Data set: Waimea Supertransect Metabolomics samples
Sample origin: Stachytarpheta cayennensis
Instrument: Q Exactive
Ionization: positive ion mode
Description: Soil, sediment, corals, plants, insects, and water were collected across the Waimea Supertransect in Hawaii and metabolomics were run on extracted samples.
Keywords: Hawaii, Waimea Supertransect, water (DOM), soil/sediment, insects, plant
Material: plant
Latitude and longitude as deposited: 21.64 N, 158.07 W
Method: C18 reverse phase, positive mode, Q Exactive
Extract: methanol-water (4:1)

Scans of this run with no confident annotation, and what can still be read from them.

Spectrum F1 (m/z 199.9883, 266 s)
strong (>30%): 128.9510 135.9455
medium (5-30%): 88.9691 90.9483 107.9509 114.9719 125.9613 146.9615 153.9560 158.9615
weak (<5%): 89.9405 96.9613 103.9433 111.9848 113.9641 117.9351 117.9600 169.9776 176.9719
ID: Likely inorganic or metal-containing ion. Estimated probability 0.80.

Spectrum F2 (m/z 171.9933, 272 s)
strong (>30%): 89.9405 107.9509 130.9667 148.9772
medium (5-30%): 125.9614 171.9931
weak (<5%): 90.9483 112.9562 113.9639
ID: Likely inorganic or metal-containing ion. Estimated probability 0.80.

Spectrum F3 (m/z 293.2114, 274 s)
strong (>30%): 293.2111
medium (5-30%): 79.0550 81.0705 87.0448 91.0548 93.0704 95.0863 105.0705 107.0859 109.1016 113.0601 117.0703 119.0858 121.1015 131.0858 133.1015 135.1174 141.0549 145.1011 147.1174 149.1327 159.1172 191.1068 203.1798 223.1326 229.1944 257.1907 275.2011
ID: A weak lead: FA 18:4;O, C18H28O3, [M+H]+. Estimated probability 0.61.
Fragment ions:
- 79.0550 = C6H7+
- 81.0705 = C6H9+
- 87.0448 = C4H7O2+
- 91.0548 = C7H7+
- 93.0704 = C7H9+
- 95.0863 = C7H11+
- 105.0705 = C8H9+
- 107.0859 = C8H11+
- 109.1016 = C8H13+
- 113.0601 = C6H9O2+
- 117.0703 = C9H9+
- 119.0858 = C9H11+
- 121.1015 = C9H13+
- 131.0858 = C10H11+
- 133.1015 = C10H13+
- 135.1174 = C10H15+
- 141.0549 = C7H9O3+
- 145.1011 = C11H13+
- 147.1174 = C11H15+
- 149.1327 = C11H17+
- 159.1172 = C12H15+
- 191.1068 = C12H15O2+
- 203.1798 = C15H23+ (C3H6O3 lost)
- 257.1907 = C18H25O+ (2 H2O lost)
- 275.2011 = C18H27O2+ (H2O lost)
- 293.2111 = C18H29O3+ precursor

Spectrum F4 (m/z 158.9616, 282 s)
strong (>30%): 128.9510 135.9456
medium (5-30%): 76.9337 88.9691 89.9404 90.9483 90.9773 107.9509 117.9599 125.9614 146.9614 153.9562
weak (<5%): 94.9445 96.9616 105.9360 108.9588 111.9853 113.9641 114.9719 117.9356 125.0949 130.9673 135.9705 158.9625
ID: Likely inorganic or metal-containing ion. Estimated probability 0.80.

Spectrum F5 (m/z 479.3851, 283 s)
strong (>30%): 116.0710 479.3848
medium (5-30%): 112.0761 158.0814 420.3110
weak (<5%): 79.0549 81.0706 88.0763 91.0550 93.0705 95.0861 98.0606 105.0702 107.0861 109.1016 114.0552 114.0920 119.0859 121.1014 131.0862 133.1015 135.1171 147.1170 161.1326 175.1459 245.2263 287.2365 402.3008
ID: Ion formula probably C28H51N2O4+. Estimated probability 0.88.
Fragment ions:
- 79.0549 = C6H7+
- 81.0706 = C6H9+
- 88.0763 = C4H10NO+
- 91.0550 = C7H7+
- 93.0705 = C7H9+
- 95.0861 = C7H11+
- 107.0861 = C8H11+
- 112.0761 = C6H10NO+
- 114.0552 = C5H8NO2+
- 116.0710 = C5H10NO2+
- 119.0859 = C9H11+
- 121.1014 = C9H13+
- 133.1015 = C10H13+
- 158.0814 = C7H12NO3+
- 402.3008 = C25H40NO3+ (C3H11NO lost)
- 420.3110 = C25H42NO4+ (C3H9N lost)
- 479.3848 = C28H51N2O4+ precursor

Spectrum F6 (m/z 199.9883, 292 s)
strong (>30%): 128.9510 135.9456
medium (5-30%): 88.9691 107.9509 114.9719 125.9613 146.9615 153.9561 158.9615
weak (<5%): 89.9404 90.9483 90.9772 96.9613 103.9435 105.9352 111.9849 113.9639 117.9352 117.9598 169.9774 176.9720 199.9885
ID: Likely inorganic or metal-containing ion. Estimated probability 0.80.

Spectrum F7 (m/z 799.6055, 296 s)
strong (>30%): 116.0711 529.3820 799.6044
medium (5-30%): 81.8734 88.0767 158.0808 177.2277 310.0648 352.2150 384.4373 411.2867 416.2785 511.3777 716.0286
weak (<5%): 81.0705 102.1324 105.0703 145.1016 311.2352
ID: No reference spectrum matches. No confident formula.

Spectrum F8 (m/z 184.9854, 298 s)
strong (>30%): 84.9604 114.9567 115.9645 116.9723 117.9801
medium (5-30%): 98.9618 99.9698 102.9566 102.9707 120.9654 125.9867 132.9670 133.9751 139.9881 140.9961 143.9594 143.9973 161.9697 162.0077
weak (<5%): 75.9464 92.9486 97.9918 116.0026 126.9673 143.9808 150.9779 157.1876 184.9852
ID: Likely inorganic or metal-containing ion. Estimated probability 0.80.
